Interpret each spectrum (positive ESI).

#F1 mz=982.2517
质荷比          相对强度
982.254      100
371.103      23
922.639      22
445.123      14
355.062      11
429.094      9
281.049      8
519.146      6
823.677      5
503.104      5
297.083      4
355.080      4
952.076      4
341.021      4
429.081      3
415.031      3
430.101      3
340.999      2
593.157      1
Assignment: Likely siloxane background ion. A better scan would help confirm this. RT 480 s.

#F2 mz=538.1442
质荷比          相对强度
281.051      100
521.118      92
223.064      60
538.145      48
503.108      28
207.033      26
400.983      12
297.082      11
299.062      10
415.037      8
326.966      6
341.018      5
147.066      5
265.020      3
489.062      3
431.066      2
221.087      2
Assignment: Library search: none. No formula scored well. Precursor loses NH3 to 521.118, H2O + NH3 to 503.108. RT 275 s.

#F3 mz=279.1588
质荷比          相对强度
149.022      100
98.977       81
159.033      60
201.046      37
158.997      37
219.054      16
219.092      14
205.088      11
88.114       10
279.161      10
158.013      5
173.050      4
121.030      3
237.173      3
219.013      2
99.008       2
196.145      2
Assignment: Probably not a sample metabolite as such: calcium adduct ion, CaC10H27N2O4+. RT 662 s.

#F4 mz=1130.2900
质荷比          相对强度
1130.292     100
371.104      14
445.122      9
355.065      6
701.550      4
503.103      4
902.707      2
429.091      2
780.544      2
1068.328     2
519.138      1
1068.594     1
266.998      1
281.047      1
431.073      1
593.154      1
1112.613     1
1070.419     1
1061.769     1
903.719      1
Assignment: Likely siloxane background ion. RT 524 s.

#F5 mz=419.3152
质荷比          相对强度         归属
419.316      100          C26H43O4+ (precursor)
149.023      69           C8H5O3+
293.176      16           C17H25O4+ loss of C9H18
127.148      16           C9H19+
275.163      15
71.087       13
85.101       12           C6H13+
57.074       6
167.035      6
Assignment: Likely Diisononyl phthalate, CC(C)CCCCCCOC(=O)c1ccccc1C(=O)OCCCCCCC(C)C or a close isomer (C26H42O4, [M+H]+). RT 283 s.
Possible structures for C26H42O4 [M+H]+ (probability): Diisononyl phthalate, CC(C)CCCCCCOC(=O)c1ccccc1C(=O)OCCCCCCC(C)C, p=76%; Bis(3,5,5-trimethylhexyl) phthalate, CC(CCOC(=O)c1ccccc1C(=O)OCCC(C)CC(C)(C)C)CC(C)(C)C, p=8%; none of these, p=16%

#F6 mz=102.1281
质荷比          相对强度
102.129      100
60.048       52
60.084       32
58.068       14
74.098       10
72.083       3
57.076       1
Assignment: Tentative composition C6H16N+. RT 512 s.

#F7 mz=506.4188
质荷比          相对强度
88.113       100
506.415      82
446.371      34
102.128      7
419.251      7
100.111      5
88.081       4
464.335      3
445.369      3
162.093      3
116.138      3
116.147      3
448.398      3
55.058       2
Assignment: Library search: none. No formula scored well. Low-mass fragments fit 102.128 C6H16N+, 88.113 C5H14N+. RT 297 s.

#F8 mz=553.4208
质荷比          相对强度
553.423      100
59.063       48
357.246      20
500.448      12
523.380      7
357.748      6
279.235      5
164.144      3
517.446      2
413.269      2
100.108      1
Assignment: The ion is C31H57N2O6+. Another ion of the same compound would help confirm this. RT 301 s.

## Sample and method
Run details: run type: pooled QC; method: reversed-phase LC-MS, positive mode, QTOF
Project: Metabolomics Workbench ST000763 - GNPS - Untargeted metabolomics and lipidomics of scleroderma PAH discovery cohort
